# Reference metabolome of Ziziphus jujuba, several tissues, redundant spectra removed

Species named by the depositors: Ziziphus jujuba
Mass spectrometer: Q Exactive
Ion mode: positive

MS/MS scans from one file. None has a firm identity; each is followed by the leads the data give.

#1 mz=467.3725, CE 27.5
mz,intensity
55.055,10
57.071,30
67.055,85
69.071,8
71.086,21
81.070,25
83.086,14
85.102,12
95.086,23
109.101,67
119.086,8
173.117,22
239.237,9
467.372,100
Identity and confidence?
Ion formula probably C28H51O5+. Confidence 0.81.
Peaks: 467.372: precursor | 239.237: C16H31O+ | 173.117: C9H17O3+ | 119.086: C9H11+ | 109.101: C8H13+ | 95.086: C7H11+ | 85.102: C6H13+ | 83.086: C6H11+ | 81.070: C6H9+ | 71.086: C5H11+ | 69.071: C5H9+ | 67.055: C5H7+ | 57.071: C4H9+ | 55.055: C4H7+

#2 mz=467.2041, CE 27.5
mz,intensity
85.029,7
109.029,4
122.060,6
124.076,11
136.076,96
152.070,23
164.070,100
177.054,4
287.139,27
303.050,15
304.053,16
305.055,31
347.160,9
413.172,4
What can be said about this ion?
Low-mass fragments fit 152.070 C8H10NO2+, 136.076 C8H10NO+, 124.076 C7H10NO+, 122.060 C7H8NO+, 85.029 C4H5O2+. Often a marker: 136.076 (tyrosine immonium); isomers are possible. No formula scored well. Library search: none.

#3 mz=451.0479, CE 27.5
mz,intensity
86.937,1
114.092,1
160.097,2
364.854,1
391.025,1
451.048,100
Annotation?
Low-mass fragments fit 160.097 C7H14NO3+, 114.092 C6H12NO+. No formula scored well. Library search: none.

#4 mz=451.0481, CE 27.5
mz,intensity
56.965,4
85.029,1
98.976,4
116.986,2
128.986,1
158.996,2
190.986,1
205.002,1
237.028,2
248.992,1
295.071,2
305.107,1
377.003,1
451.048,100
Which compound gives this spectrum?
Low-mass fragments fit 85.029 C4H5O2+. No formula scored well. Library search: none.

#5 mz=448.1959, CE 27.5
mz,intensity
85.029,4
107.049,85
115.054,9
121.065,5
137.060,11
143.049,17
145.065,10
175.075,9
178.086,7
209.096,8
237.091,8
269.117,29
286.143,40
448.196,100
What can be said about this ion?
Tentatively COc1cc2c(cc1O)C(Cc1ccc(OC3OC(CO)C(O)C(O)C3O)cc1)NCC2 or a related isomer (C23H29NO8, [M+H]+). Confidence 0.53.
Peaks: 448.196: precursor | 286.143: C17H20NO3+ | 269.117: C17H17O3+ | 237.091: C16H13O2+ | 209.096: C15H13O+ | 178.086: C10H12NO2+ | 175.075: C11H11O2+ | 145.065: C10H9O+ | 143.049: C10H7O+ | 137.060: C8H9O2+ | 121.065: C8H9O+ | 115.054: C9H7+ | 107.049: C7H7O+ | 85.029: C4H5O2+
Possible structures for C23H29NO8 [M+H]+ (probability): COc1cc2c(cc1O)C(Cc1ccc(OC3OC(CO)C(O)C(O)C3O)cc1)NCC2 (18%) | other (82%)

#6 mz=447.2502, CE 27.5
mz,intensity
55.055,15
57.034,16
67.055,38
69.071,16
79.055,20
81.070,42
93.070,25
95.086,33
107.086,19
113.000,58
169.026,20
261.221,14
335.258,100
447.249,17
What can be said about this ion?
Ion formula probably C22H40O7P+. Confidence 0.54.
Peaks: 447.249: precursor | 335.258: C21H35O3+ | 261.221: C18H29O+ | 169.026: C4H10O5P+ | 113.000: CH6O4P+ | 107.086: C8H11+ | 95.086: C7H11+ | 93.070: C7H9+ | 81.070: C6H9+ | 79.055: C6H7+ | 69.071: C5H9+ | 67.055: C5H7+ | 57.034: C3H5O+ | 55.055: C4H7+
Possible structures for C22H39O7P [M+H]+ (probability): CCC=CCC=CCC=CCCCCCCCC(=O)OCC(O)COP(=O)(O)OC (in silico) (17%) | other (83%)

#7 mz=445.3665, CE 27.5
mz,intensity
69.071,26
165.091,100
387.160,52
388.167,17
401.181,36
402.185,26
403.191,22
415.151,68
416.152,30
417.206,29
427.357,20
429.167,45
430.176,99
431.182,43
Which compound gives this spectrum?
Ion formula probably C29H49O3+.

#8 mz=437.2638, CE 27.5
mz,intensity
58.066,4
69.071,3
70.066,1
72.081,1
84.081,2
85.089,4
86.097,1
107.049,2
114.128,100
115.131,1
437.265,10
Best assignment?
Low-mass fragments fit 114.128 C7H16N+. Formula candidates: C23H37N2O6+ 0.58. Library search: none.
